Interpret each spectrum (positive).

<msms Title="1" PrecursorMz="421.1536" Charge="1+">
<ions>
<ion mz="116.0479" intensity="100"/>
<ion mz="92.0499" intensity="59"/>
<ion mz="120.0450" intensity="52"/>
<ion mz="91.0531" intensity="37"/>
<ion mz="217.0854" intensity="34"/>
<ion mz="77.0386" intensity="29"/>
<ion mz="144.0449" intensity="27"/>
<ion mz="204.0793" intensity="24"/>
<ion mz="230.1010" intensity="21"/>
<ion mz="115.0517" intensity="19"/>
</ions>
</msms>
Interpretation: Small ions: 92.0499 C6H6N+, 77.0386 C6H5+. Tentative formulas, best first: C19H25N4O5S+ (score 0.09, explains 96%). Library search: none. Observed at 2.3 min.

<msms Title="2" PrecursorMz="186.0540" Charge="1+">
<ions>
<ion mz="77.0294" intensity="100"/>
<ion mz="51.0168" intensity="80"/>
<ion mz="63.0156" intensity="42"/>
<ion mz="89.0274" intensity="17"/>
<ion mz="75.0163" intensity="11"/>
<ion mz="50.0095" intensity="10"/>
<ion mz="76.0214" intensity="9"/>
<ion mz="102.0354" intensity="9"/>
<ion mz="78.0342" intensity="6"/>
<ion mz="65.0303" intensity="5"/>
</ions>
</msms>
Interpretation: Best ion formula, uncertain: C11H8NO2+. Another ion of the same compound would help confirm this. Much of the strong signal is not assigned to this ion. Observed at 1.1 min.

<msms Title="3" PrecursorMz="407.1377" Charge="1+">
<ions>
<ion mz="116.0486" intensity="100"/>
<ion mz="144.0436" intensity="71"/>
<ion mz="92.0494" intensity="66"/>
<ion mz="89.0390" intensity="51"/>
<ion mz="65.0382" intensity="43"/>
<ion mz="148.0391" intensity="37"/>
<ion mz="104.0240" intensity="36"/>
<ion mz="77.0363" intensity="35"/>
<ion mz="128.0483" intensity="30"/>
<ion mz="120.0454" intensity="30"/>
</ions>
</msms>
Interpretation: Small ions: 92.0494 C6H6N+, 89.0390 C7H5+. Tentative formulas, best first: C14H23N4O10+ (score 0.20, explains 87%). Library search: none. Observed at 2.3 min.

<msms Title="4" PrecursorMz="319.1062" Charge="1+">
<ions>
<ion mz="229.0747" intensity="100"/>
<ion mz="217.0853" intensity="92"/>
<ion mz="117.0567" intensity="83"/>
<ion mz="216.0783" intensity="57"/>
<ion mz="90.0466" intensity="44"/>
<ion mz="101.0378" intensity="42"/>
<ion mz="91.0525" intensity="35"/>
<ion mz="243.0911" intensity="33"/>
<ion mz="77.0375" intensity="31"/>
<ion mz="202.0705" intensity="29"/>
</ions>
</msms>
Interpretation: Best ion formula, uncertain: C19H15N2O3+. Observed at 1.6 min.
Assigned peaks: 77.0375 C6H5+; 91.0525 C7H7+; 101.0378 C8H5+; 216.0783 C16H10N+; 229.0747 C16H9N2+ (C3H6O3 lost); 243.0911 C17H11N2+ (C2H4O3 lost)

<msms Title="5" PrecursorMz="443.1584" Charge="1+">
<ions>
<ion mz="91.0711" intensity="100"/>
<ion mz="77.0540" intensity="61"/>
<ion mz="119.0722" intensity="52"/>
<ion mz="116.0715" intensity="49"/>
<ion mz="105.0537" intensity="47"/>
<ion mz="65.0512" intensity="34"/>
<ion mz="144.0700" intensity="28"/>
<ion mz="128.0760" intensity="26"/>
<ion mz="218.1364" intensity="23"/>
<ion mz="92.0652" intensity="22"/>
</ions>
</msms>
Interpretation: Small ions: 116.0715 C5H10NO2+, 105.0537 C4H9O3+. No formula scored well. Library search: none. Observed at 1.7 min.

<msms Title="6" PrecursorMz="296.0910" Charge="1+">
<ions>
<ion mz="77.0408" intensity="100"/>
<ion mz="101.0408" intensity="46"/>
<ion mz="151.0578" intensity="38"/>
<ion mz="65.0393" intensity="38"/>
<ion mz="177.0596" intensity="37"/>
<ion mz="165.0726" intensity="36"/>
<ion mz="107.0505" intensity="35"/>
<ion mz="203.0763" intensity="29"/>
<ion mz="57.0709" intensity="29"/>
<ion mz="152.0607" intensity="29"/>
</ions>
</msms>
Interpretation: Best ion formula, uncertain: C17H14NO4+. Another ion of the same compound would help confirm this. Much of the strong signal is not assigned to this ion. Observed at 1.5 min.

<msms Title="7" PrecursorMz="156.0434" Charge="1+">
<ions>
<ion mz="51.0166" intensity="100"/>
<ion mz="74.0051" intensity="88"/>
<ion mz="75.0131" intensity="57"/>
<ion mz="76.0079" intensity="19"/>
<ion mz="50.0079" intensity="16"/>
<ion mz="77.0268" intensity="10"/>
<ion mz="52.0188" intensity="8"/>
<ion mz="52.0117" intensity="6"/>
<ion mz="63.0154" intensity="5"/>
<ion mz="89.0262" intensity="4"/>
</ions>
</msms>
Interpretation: Best ion formula, uncertain: C10H6NO+. Another ion of the same compound would help confirm this. Much of the strong signal is not assigned to this ion. Observed at 1.1 min.

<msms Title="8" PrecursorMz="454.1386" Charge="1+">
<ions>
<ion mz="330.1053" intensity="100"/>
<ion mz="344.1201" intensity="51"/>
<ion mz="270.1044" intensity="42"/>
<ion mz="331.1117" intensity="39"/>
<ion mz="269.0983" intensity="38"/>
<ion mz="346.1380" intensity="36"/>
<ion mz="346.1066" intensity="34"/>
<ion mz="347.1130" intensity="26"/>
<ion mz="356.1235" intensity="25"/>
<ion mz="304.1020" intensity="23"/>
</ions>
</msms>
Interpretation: No formula scored well. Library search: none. Observed at 1.5 min.

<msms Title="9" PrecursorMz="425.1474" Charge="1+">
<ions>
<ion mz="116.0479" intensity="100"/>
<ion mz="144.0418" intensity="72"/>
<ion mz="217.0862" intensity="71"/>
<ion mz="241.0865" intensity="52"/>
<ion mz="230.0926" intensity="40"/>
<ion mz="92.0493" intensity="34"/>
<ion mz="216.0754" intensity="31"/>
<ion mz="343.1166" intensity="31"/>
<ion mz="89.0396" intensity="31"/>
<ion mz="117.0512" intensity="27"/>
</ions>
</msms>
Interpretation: Small ions: 92.0493 C6H6N+. No formula scored well. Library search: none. Observed at 1.8 min.

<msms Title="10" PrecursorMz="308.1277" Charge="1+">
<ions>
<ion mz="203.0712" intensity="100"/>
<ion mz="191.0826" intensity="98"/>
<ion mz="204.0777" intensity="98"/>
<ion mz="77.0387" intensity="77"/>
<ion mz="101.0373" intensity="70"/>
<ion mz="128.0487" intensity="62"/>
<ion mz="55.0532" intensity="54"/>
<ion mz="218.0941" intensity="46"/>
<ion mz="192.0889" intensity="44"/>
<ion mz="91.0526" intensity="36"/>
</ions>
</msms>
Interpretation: Ion C19H18NO3+, likely [M+H]+ of C19H17NO3; structure open. Observed at 2.1 min.
Assigned peaks: 55.0532 C4H7+; 77.0387 C6H5+; 91.0526 C7H7+; 101.0373 C8H5+; 128.0487 C9H6N+; 203.0712 C12H11O3+; 218.0941 C16H12N+ (C3H6O3 lost)

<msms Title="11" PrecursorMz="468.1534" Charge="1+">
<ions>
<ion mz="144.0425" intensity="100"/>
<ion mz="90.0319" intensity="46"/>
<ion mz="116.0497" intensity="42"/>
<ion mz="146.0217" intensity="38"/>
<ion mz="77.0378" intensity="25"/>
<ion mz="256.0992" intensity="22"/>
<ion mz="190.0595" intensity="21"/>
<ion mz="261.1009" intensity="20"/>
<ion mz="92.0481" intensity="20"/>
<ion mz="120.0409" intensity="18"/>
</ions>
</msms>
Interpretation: Small ions: 116.0497 C8H6N+. No formula scored well. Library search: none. Observed at 1.7 min.

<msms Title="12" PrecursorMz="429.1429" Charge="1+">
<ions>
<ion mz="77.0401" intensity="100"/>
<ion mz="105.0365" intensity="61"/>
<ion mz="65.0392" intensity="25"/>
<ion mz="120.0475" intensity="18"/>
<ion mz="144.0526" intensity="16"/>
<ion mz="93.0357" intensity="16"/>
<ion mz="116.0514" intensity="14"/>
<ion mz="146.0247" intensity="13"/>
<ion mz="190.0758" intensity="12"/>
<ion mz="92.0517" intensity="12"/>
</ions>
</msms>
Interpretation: Mass differences fit C12H20O10 to 105.0365. Small ions: 65.0392 C5H5+. No formula scored well. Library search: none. Observed at 1.6 min.

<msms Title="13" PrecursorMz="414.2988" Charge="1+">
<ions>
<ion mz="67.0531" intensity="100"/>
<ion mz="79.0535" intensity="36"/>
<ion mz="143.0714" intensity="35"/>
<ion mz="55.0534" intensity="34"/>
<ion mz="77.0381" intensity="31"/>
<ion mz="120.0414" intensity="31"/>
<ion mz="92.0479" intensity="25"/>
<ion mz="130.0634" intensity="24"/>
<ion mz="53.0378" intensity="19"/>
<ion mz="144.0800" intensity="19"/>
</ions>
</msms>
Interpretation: Small ions: 55.0534 C4H7+. No formula scored well. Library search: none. Observed at 2.6 min.

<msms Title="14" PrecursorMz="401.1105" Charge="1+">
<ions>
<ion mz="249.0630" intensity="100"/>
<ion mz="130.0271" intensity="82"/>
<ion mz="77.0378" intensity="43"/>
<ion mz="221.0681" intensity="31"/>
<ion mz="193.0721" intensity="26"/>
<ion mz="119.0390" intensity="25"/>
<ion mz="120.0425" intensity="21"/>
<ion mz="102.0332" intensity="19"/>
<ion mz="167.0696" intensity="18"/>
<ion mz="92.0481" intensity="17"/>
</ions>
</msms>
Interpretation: Tentative formulas, best first: C21H18N2NaO5+ (score 0.23, explains 95%); C15H21N4O7S+ (score 0.11, explains 100%). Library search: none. Observed at 1.6 min.

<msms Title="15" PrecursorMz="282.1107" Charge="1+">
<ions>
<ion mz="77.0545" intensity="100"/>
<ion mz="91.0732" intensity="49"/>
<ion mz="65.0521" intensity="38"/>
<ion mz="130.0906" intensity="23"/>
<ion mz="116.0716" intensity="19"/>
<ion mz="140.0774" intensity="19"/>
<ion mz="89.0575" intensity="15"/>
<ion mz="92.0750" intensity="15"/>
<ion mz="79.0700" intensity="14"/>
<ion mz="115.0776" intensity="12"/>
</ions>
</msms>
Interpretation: Small ions: 116.0716 C5H10NO2+. No formula scored well. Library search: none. Observed at 1.7 min.

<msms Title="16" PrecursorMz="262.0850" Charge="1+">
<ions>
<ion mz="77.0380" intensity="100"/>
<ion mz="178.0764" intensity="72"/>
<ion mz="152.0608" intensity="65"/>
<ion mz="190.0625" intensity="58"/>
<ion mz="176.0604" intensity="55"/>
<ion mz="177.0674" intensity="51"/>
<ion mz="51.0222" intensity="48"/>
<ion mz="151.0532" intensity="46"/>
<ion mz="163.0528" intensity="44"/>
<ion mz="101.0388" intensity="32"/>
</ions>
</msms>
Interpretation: Best ion formula, uncertain: C17H12NO2+. Observed at 1.9 min.
Assigned peaks: 51.0222 C4H3+; 77.0380 C6H5+; 101.0388 C8H5+; 151.0532 C12H7+; 163.0528 C13H7+ (C4H5NO2 lost)
Possible structures for C17H11NO2 [M+H]+ (probability): 5-oxo-3-(4-phenylphenyl)-2H-furan-4-carbonitrile, N#CC1=C(c2ccc(-c3ccccc3)cc2)COC1=O, p=0.38; other, p=0.62

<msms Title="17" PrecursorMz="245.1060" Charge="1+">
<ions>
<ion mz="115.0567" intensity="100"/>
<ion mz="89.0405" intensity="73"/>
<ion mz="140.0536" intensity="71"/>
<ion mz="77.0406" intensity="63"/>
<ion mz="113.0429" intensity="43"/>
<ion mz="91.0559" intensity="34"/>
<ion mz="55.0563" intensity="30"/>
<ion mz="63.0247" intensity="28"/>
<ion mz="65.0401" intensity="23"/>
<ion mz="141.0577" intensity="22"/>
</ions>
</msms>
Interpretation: Tentative formulas, best first: C9H17N4O2S+ (score 0.09, explains 81%). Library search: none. Observed at 1.4 min.

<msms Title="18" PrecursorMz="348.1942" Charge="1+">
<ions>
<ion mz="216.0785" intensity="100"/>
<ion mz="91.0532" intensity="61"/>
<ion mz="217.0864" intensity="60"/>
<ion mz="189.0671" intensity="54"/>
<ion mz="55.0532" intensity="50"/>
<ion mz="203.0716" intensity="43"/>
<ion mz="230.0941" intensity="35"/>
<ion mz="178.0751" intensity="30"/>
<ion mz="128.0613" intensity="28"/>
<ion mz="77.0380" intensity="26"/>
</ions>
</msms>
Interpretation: Small ions: 55.0532 C4H7+. No formula scored well. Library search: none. Observed at 2.8 min.

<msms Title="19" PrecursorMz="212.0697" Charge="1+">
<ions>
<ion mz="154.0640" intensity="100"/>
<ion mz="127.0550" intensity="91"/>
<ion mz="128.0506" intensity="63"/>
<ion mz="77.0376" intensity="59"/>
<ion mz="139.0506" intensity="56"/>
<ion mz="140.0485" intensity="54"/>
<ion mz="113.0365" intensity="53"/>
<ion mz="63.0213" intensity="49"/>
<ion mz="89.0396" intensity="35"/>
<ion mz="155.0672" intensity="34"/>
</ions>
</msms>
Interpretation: Ion C13H10NO2+, likely [M+H]+ of C13H9NO2; structure open. Observed at 1.8 min.
Assigned peaks: 63.0213 C5H3+; 77.0376 C6H5+; 89.0396 C7H5+; 127.0550 C10H7+ (C3H3NO2 lost); 128.0506 C9H6N+ (C4H4O2 lost); 140.0485 C10H6N+ (C3H4O2 lost); 154.0640 C11H8N+ (C2H2O2 lost)

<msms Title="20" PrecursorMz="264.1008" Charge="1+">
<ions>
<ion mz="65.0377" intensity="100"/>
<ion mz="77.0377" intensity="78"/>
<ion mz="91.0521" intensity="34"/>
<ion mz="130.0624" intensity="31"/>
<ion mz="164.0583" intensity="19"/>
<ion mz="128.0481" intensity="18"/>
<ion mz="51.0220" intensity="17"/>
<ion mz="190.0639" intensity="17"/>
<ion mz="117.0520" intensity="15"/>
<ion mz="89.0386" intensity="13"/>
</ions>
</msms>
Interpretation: Small ions: 89.0386 C7H5+. No formula scored well. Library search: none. Observed at 1.7 min.

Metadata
Sample origin: Antarctic bacteria
Mass spectrometer: Agilent QTOF
Medium: M2
Study: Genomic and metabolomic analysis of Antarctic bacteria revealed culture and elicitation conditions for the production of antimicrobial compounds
